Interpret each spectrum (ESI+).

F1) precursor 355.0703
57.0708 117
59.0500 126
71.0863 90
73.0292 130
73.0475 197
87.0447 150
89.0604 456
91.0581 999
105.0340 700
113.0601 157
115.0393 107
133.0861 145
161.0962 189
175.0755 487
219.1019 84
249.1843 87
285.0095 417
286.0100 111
Low-mass fragments fit 115.0393 C5H7O3+, 113.0601 C6H9O2+, 89.0604 C4H9O2+, 87.0447 C4H7O2+, 73.0292 C3H5O2+, 71.0863 C5H11+, 59.0500 C3H7O+. tR 11.7 min.

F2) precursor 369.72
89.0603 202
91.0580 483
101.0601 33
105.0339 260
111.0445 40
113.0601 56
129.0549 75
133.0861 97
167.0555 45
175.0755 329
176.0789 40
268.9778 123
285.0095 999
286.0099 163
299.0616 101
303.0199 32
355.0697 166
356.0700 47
Reads as siloxane background ion. Confidence 0.95. tR 11.7 min.

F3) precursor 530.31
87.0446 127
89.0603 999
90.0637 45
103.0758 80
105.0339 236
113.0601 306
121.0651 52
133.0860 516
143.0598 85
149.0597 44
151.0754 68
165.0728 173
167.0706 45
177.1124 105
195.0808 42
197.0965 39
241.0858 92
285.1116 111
Low-mass fragments fit 121.0651 C8H9O+, 113.0601 C6H9O2+, 103.0758 C5H11O2+, 89.0603 C4H9O2+, 87.0446 C4H7O2+. tR 11.7 min.

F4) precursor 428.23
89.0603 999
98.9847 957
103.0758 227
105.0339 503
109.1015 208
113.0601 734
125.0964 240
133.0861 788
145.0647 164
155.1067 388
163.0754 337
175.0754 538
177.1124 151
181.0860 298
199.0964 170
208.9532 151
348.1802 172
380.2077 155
Low-mass fragments fit 125.0964 C8H13O+, 113.0601 C6H9O2+, 109.1015 C8H13+, 103.0758 C5H11O2+, 89.0603 C4H9O2+. tR 11.7 min.

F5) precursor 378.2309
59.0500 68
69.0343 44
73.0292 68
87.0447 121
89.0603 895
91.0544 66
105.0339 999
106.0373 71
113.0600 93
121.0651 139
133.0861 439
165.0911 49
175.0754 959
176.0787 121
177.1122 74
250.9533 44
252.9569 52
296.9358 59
Low-mass fragments fit 121.0651 C8H9O+, 113.0600 C6H9O2+, 91.0544 C7H7+, 89.0603 C4H9O2+, 87.0447 C4H7O2+, 73.0292 C3H5O2+, 59.0500 C3H7O+. tR 11.7 min.

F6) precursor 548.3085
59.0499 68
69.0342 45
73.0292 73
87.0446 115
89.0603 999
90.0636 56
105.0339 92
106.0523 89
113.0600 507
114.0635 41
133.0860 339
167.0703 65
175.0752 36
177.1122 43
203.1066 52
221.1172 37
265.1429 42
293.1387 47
Low-mass fragments fit 113.0600 C6H9O2+, 89.0603 C4H9O2+, 87.0446 C4H7O2+, 73.0292 C3H5O2+, 59.0499 C3H7O+. tR 11.7 min.

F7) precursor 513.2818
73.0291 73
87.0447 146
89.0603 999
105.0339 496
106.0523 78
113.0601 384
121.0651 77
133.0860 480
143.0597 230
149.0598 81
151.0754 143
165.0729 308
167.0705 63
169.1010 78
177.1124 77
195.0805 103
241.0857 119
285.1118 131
Low-mass fragments fit 121.0651 C8H9O+, 113.0601 C6H9O2+, 89.0603 C4H9O2+, 87.0447 C4H7O2+, 73.0291 C3H5O2+. tR 11.7 min.

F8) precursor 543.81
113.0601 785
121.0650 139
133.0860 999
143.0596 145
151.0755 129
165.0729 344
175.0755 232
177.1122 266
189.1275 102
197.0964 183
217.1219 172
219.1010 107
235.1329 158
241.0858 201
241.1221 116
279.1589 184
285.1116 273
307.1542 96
Low-mass fragments fit 121.0650 C8H9O+, 113.0601 C6H9O2+. tR 11.7 min.

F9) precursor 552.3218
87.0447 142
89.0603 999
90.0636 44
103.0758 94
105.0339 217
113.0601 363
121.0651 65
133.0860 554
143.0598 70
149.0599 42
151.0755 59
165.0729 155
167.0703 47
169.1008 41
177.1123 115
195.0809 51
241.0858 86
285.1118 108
Low-mass fragments fit 121.0651 C8H9O+, 113.0601 C6H9O2+, 103.0758 C5H11O2+, 89.0603 C4H9O2+, 87.0447 C4H7O2+. tR 11.7 min.

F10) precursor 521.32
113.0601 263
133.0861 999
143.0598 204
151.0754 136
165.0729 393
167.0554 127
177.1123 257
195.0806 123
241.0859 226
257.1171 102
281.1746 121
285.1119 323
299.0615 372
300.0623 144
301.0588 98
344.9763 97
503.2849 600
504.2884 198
Low-mass fragments fit 113.0601 C6H9O2+. tR 11.7 min.

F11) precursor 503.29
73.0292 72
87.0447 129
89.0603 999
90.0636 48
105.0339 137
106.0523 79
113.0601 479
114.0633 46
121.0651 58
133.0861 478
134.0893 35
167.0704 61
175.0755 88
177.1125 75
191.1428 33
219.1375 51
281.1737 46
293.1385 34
Low-mass fragments fit 121.0651 C8H9O+, 113.0601 C6H9O2+, 89.0603 C4H9O2+, 87.0447 C4H7O2+, 73.0292 C3H5O2+. tR 11.7 min.

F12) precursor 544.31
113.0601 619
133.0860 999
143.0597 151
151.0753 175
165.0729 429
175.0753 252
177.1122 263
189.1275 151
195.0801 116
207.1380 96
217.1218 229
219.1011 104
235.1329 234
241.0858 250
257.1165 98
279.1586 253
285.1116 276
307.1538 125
Low-mass fragments fit 113.0601 C6H9O2+. tR 11.7 min.

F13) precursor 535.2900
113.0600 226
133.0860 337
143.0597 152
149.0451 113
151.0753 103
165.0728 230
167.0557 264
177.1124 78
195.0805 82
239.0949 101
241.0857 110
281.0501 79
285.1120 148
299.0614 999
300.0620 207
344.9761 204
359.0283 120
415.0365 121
Reads as siloxane background ion. Confidence 0.95. tR 11.7 min.

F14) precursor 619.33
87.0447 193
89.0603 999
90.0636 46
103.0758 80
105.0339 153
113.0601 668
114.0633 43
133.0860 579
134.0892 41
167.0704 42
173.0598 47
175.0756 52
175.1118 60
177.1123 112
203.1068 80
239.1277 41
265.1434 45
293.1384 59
Low-mass fragments fit 113.0601 C6H9O2+, 103.0758 C5H11O2+, 89.0603 C4H9O2+, 87.0447 C4H7O2+. tR 11.7 min.

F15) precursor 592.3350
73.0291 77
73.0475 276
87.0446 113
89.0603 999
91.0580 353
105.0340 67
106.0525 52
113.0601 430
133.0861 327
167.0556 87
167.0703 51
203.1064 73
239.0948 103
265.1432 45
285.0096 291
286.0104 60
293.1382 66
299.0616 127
Low-mass fragments fit 113.0601 C6H9O2+, 89.0603 C4H9O2+, 87.0446 C4H7O2+, 73.0291 C3H5O2+. tR 11.7 min.

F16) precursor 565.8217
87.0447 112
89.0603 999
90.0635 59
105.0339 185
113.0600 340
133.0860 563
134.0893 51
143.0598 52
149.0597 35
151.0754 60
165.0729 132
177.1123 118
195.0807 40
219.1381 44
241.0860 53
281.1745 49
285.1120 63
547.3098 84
Low-mass fragments fit 113.0600 C6H9O2+, 89.0603 C4H9O2+, 87.0447 C4H7O2+. tR 11.8 min.

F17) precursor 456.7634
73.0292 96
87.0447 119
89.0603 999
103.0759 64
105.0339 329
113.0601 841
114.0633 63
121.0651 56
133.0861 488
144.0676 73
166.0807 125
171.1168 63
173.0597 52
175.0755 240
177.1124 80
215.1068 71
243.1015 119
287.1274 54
Low-mass fragments fit 121.0651 C8H9O+, 113.0601 C6H9O2+, 103.0759 C5H11O2+, 89.0603 C4H9O2+, 87.0447 C4H7O2+, 73.0292 C3H5O2+. tR 11.8 min.

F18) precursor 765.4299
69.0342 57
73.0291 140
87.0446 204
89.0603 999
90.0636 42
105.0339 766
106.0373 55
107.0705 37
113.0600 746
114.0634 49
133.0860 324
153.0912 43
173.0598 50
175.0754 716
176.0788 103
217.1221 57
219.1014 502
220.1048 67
Low-mass fragments fit 113.0600 C6H9O2+, 89.0603 C4H9O2+, 87.0446 C4H7O2+, 73.0291 C3H5O2+, 69.0342 C4H5O+. tR 11.8 min.

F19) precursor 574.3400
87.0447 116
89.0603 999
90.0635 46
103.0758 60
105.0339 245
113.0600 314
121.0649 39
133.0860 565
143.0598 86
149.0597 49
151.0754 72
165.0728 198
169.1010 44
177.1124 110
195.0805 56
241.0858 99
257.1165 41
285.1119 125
Low-mass fragments fit 113.0600 C6H9O2+, 103.0758 C5H11O2+, 89.0603 C4H9O2+, 87.0447 C4H7O2+. tR 11.8 min.

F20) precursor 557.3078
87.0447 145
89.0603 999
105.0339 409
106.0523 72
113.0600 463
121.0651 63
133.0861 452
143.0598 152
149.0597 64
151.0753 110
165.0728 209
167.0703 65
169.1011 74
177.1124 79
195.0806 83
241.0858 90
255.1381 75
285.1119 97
Low-mass fragments fit 121.0651 C8H9O+, 113.0600 C6H9O2+, 89.0603 C4H9O2+, 87.0447 C4H7O2+. tR 11.8 min.

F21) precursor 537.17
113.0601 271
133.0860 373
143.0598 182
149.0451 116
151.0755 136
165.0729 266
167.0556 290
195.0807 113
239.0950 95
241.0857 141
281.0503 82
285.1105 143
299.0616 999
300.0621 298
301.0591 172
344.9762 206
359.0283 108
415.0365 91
Reads as siloxane background ion. Confidence 0.95. tR 11.8 min.

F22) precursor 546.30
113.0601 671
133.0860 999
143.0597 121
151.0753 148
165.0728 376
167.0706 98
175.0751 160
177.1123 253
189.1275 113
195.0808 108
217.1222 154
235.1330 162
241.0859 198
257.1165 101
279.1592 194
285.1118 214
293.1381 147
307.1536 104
Low-mass fragments fit 113.0601 C6H9O2+. tR 11.8 min.

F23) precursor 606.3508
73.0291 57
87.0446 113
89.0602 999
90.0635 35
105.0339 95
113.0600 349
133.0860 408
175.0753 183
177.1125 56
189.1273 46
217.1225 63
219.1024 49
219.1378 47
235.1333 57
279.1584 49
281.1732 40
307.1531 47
Low-mass fragments fit 113.0600 C6H9O2+, 89.0602 C4H9O2+, 87.0446 C4H7O2+, 73.0291 C3H5O2+. tR 11.8 min.

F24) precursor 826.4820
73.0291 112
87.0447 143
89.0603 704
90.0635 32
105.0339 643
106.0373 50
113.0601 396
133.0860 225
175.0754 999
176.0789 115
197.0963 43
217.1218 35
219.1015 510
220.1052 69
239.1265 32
Low-mass fragments fit 113.0601 C6H9O2+, 89.0603 C4H9O2+, 87.0447 C4H7O2+, 73.0291 C3H5O2+. tR 11.8 min.

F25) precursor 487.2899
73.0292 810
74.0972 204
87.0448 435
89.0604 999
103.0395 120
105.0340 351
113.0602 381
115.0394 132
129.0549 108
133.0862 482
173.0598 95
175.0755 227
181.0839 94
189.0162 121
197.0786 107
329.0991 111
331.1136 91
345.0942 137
Low-mass fragments fit 129.0549 C6H9O3+, 115.0394 C5H7O3+, 113.0602 C6H9O2+, 103.0395 C4H7O3+, 89.0604 C4H9O2+, 87.0448 C4H7O2+, 74.0972 C4H12N+, 73.0292 C3H5O2+. tR 11.8 min.

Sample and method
Organism: Theonella swinhoei
MS platform: Q Exactive
Sample: strain: yellow chemotype; material: whole sponge
Study: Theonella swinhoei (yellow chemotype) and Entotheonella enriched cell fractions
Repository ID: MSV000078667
